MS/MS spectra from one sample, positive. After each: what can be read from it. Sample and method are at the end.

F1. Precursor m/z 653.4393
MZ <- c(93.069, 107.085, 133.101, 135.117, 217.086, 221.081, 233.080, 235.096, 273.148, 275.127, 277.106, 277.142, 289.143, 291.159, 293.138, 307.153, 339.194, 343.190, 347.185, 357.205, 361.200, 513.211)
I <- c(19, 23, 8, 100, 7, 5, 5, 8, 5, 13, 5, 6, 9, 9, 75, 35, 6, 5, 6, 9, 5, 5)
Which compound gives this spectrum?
Small ions: 135.117 C10H15+, 107.085 C8H11+, 93.069 C7H9+. Candidate ion formulas, none certain: C40H61O7+ 0.72. Top candidate: [M+H]+ of C40H60O7. Eluted at 618 s.

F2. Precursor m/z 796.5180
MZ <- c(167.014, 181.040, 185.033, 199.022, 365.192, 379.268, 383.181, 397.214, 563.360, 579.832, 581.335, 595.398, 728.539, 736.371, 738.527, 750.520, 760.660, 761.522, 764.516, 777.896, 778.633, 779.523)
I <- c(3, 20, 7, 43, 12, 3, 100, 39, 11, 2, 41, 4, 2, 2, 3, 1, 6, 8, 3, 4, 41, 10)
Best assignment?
Composition C43H74NO12+; not identified further. A better scan would help confirm this. Eluted at 619 s.

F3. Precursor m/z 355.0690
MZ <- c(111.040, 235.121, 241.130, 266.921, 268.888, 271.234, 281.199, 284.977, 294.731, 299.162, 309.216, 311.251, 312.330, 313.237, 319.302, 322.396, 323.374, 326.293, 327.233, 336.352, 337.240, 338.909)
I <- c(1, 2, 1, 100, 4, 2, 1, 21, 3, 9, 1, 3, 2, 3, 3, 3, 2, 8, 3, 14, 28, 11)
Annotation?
Likely siloxane background ion. A better scan would help confirm this. Eluted at 627 s.

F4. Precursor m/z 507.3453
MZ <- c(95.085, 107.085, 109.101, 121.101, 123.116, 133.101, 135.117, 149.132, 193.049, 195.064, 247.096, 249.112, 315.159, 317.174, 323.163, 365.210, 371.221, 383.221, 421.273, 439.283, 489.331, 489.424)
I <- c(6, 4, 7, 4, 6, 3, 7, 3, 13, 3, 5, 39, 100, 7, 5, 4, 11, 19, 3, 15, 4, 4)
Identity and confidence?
Precursor loses C5H8 to 439.283. Small ions: 135.117 C10H15+, 123.116 C9H15+, 109.101 C8H13+. Candidate ion formulas, none certain: C33H47O4+ 0.89. Eluted at 628 s.

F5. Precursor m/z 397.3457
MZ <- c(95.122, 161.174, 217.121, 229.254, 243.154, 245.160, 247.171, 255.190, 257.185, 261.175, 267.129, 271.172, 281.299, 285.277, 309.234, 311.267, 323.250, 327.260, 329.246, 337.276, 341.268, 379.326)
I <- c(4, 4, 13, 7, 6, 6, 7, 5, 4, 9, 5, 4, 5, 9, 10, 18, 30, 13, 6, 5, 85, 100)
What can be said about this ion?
Composition C28H45O+; not identified further. A better scan would help confirm this. Much of the strong signal is not assigned to this ion. Eluted at 632 s.

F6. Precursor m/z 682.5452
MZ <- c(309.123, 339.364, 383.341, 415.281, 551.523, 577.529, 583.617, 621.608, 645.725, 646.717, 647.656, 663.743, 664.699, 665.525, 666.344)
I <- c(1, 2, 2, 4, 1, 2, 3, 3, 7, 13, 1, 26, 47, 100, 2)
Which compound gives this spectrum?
Likely inorganic or metal-containing ion. A better scan would help confirm this. Eluted at 642 s.

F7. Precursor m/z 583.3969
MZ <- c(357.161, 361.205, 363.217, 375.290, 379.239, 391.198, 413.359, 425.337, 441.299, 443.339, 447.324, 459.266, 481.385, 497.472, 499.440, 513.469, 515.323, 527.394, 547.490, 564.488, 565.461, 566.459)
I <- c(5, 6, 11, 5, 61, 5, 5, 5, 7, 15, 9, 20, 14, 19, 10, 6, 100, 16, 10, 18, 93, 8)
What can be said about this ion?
Composition C36H55O6+; not identified further. A better scan would help confirm this. Much of the strong signal is not assigned to this ion. Eluted at 642 s.

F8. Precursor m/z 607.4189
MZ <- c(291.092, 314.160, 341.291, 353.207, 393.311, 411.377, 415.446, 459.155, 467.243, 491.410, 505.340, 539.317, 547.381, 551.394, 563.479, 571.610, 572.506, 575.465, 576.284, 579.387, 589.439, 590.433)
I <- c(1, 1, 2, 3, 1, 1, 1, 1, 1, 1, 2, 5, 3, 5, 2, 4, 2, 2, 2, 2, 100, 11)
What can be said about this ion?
Best ion formula, uncertain: C35H59O8+. A better scan would help confirm this. Much of the strong signal is not assigned to this ion. Eluted at 643 s.

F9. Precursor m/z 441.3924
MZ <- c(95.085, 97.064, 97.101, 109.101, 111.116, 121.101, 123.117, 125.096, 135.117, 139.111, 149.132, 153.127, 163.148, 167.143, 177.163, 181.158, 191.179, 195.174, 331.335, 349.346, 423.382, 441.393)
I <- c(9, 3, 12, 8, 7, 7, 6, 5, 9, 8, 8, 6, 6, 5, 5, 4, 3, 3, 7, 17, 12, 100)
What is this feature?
Precursor loses H2O to 423.382. Tentatively the lipid MG 24:1 (C27H52O4, [M+H]+). Eluted at 645 s.

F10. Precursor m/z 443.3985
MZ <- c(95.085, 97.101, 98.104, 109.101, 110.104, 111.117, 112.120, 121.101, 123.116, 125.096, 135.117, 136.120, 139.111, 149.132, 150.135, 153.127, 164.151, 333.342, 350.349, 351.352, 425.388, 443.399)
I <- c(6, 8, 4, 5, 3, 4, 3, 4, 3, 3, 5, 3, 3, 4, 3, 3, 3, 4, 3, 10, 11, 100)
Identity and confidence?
Precursor loses H2O to 425.388. Best ion formula, uncertain: C27H53O4+. What was isolated is the M+2 isotope of that ion. Eluted at 646 s.

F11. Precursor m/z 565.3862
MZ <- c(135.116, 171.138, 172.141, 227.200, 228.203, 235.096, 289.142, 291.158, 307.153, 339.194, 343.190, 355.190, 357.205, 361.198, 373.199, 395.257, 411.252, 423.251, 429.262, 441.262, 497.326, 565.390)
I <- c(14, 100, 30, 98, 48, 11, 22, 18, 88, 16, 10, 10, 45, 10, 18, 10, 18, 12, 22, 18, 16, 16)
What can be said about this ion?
Precursor loses C5H8 to 497.326. Best ion formula, uncertain: C36H53O5+. Eluted at 651 s.

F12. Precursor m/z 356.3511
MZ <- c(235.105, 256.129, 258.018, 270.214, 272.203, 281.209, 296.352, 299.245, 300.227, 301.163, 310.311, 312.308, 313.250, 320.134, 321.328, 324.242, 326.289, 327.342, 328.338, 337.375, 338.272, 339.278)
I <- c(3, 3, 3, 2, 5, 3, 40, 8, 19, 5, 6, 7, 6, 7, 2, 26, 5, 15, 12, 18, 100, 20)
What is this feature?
Best ion formula, uncertain: C22H46NO2+. Eluted at 652 s.

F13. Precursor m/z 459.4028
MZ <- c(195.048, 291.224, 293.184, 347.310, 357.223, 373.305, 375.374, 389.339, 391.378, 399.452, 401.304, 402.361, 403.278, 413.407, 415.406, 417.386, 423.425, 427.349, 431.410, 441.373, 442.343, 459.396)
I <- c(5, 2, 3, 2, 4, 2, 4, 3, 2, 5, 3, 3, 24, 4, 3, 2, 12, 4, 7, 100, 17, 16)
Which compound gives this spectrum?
Best ion formula, uncertain: C27H55O5+. This ion alone may not settle the call. Much of the strong signal is not assigned to this ion. Eluted at 654 s.

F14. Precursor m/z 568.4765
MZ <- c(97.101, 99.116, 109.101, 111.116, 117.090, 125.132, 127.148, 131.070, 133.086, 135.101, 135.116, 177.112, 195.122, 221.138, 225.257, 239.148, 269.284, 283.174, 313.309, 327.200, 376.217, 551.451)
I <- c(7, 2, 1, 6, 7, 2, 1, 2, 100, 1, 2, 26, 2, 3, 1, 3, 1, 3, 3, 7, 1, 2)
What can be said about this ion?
[M+NH4]+ of C30H62O8; a weak lead is CCCCCCCCCCCCCCCCOCCOCCOCCOCCOCCOCCOCCO or something close to it. Likely class: Organooxygen compounds. Eluted at 656 s.
Structure candidates for C30H62O8 [M+NH4]+, most likely first: CCCCCCCCCCCCCCCCOCCOCCOCCOCCOCCOCCOCCO, p=0.64; other, p=0.36

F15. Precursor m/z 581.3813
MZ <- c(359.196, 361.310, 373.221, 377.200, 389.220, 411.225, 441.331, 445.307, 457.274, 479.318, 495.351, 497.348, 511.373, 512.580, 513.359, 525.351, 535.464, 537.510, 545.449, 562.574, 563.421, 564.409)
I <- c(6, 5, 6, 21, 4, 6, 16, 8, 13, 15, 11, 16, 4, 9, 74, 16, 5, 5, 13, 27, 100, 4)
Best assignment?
Best ion formula, uncertain: C36H53O6+. A better scan would help confirm this. Much of the strong signal is not assigned to this ion. Eluted at 657 s.

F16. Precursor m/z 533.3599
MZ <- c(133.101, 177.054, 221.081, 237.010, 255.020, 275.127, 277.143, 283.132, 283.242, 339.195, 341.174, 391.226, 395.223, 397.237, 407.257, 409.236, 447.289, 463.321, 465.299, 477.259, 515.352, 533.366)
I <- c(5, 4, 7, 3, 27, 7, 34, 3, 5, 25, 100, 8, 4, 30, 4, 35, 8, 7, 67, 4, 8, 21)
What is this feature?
Precursor loses C5H8 to 465.299. Best ion formula, uncertain: C35H49O4+. Eluted at 658 s.

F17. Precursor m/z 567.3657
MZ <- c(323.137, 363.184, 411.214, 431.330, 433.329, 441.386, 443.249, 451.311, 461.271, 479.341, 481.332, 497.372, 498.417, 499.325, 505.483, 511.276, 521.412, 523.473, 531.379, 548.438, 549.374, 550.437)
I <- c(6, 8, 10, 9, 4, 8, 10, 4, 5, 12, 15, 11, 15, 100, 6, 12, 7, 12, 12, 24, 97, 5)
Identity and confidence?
Best ion formula, uncertain: C35H51O6+. A better scan would help confirm this. Much of the strong signal is not assigned to this ion. Eluted at 660 s.

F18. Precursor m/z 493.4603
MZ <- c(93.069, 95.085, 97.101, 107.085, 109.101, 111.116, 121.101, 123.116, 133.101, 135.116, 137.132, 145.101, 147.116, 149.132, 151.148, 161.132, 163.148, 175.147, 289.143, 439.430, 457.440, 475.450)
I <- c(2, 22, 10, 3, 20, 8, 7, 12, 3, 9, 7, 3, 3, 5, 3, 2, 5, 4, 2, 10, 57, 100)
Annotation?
Precursor loses H2O to 475.450, 2 H2O to 457.440, 3 H2O to 439.430. Tentatively the lipid FA 32:2;O (C32H60O3, [M+H]+). Eluted at 661 s.

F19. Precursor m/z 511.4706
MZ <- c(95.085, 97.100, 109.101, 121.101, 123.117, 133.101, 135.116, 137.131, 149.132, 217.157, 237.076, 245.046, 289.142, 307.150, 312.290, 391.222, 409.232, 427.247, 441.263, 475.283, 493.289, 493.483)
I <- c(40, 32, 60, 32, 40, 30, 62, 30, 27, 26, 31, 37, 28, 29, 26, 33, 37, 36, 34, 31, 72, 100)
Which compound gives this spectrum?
Best ion formula, uncertain: C32H63O4+. This ion alone may not settle the call. Eluted at 662 s.

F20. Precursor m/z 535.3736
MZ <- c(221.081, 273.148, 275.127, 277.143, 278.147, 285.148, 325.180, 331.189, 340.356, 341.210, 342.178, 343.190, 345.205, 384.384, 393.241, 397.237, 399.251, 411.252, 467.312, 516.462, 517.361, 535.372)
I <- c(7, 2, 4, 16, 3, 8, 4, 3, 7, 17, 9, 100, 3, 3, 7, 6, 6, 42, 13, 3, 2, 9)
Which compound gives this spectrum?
Precursor loses C5H8 to 467.312. Best ion formula, uncertain: C35H51O4+. A better scan would help confirm this. Eluted at 663 s.

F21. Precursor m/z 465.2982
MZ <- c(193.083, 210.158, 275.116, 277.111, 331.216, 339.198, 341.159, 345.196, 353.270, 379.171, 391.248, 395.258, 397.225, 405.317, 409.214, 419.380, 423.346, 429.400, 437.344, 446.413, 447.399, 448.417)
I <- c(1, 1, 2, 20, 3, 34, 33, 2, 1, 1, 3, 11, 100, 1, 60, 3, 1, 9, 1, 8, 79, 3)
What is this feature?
Best ion formula, uncertain: C30H41O4+. A better scan would help confirm this. Much of the strong signal is not assigned to this ion. Eluted at 664 s.

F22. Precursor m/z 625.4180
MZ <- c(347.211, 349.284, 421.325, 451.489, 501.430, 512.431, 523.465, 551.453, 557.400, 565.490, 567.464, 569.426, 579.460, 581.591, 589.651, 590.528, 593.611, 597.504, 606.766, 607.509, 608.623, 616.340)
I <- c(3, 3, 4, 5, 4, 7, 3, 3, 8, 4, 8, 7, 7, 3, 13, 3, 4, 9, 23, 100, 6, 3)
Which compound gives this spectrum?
Best ion formula, uncertain: C37H57N2O6+. A better scan would help confirm this. Much of the strong signal is not assigned to this ion. Eluted at 664 s.

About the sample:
Source given for the study: soil microbial community
Instrument: LTQ Orbitrap Velos Pro
Sample metadata: method: LC-MS/MS positive mode, reversed-phase lipidomics; material: arid grassland soil; time: 0 min after wet-up; treatment: dry soil, no rewetting
Dataset: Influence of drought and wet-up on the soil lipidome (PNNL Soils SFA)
